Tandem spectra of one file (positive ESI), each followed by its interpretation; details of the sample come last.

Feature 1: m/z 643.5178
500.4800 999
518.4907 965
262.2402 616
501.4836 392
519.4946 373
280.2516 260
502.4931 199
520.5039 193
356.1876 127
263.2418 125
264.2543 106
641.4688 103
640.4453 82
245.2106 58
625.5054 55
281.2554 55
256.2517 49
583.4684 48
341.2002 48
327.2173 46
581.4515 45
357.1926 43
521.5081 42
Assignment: Tentative composition C36H72N2O5P+. Another ion of the same compound would help confirm this. tR 9.5 min.

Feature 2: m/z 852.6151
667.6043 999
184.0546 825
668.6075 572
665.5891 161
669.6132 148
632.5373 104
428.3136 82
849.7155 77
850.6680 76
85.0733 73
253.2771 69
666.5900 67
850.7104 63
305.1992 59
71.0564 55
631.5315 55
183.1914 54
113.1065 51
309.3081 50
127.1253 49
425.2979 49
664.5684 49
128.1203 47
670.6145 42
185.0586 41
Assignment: Tentative composition C48H87NO9P+. tR 9.5 min.

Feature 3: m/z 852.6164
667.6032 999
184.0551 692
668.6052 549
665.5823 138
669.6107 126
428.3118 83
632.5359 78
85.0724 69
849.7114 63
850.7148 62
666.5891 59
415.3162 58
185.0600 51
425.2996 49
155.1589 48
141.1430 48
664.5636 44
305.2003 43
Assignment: Tentative composition C48H87NO9P+. tR 9.5 min.

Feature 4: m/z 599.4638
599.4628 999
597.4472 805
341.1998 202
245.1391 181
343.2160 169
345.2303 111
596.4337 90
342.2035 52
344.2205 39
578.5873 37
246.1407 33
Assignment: Tentative formulas, best first: C33H63N2O7+ (53% of fragment height). If right, neutral C33H62N2O7, [M+H]+. tR 9.7 min.

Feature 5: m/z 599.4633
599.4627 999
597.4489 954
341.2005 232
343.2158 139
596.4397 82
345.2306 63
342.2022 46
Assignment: Tentative formulas, best first: C33H63N2O7+ (34% of fragment height). If right, neutral C33H62N2O7, [M+H]+. tR 9.8 min.

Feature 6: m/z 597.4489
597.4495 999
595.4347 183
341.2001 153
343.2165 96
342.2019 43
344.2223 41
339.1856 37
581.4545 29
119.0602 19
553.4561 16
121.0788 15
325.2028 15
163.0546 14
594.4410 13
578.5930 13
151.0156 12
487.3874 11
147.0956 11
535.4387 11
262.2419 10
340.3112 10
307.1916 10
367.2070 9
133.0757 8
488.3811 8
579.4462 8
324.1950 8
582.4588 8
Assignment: By mass alone: 163.0546 C13H7+, 119.0602 C7H7N2+. tR 10.0 min.

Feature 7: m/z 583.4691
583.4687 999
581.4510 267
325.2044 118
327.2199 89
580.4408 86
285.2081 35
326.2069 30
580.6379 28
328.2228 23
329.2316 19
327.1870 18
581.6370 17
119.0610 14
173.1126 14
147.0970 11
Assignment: Tentative formulas, best first: C33H63N2O6+ (31% of fragment height). If right, neutral C33H62N2O6, [M+H]+. If C33H63N2O6+: fragments: 329.2316 C18H33O5+, 119.0610 C7H7N2+. tR 10.1 min.

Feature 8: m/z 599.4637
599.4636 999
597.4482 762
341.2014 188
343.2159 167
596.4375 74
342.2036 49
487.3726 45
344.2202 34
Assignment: Tentative formulas, best first: C33H63N2O7+ (57% of fragment height). If right, neutral C33H62N2O7, [M+H]+. tR 10.1 min.

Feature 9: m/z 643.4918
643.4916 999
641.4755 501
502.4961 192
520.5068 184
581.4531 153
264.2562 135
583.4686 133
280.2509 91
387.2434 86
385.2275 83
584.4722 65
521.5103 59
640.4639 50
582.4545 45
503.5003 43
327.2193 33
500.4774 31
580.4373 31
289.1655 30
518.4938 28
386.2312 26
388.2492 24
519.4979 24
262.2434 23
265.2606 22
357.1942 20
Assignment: Tentative composition C38H68NaO6+. A better scan would help confirm this. tR 10.1 min.

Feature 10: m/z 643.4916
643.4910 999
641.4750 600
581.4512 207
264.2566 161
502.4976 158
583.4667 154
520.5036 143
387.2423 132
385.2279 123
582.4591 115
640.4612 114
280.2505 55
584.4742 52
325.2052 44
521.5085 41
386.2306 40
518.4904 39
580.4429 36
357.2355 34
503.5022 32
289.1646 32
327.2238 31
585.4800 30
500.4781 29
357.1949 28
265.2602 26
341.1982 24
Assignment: Tentative composition C38H68NaO6+. A better scan would help confirm this. tR 10.1 min.

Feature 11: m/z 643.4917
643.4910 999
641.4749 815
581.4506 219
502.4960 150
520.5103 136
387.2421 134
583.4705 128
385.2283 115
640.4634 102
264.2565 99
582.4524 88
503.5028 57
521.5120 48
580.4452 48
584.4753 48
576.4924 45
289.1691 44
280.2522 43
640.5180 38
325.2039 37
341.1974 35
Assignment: Tentative composition C38H68NaO6+. A better scan would help confirm this. tR 10.2 min.

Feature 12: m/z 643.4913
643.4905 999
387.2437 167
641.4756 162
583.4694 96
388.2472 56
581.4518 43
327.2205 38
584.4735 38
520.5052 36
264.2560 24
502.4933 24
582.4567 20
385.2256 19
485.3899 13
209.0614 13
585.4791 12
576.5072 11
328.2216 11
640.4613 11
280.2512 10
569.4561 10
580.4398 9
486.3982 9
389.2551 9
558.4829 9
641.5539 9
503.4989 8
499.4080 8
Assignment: Tentative composition C38H68NaO6+. tR 10.2 min.

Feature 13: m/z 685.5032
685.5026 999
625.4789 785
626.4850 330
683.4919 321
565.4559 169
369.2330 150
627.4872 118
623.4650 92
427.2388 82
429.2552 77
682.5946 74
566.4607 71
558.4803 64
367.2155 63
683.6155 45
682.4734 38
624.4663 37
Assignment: Likely formula C40H70O7 ([M+Na]+, ion C40H70NaO7+). tR 10.3 min.

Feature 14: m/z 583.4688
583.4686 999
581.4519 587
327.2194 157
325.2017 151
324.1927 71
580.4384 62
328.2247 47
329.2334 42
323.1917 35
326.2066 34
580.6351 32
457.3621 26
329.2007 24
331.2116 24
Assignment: Tentative formulas, best first: C33H63N2O6+ (58% of fragment height). tR 10.4 min.

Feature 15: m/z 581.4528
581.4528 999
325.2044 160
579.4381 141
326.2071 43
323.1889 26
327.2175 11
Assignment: Tentative formulas, best first: C33H61N2O6+ (38% of fragment height). tR 10.5 min.

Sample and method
Organism or sample type: Sarcophyton glaucum
Instrument: maXis
Preparation in this study: Dried coral extracted with dichloromethane-methanol (1:1); internal standard added; reverse-phase C18 LC, ESI positive, maXis QTOF.
Latitude and longitude as deposited: 7.18 N, 134.36 E
Material: soft coral tissue, dried
Method: C18 reverse phase, ESI positive, maXis
Extract: dichloromethane-methanol (1:1)
Genotype: clade D
Title: Sarcophyton coral samples from Palau
Repository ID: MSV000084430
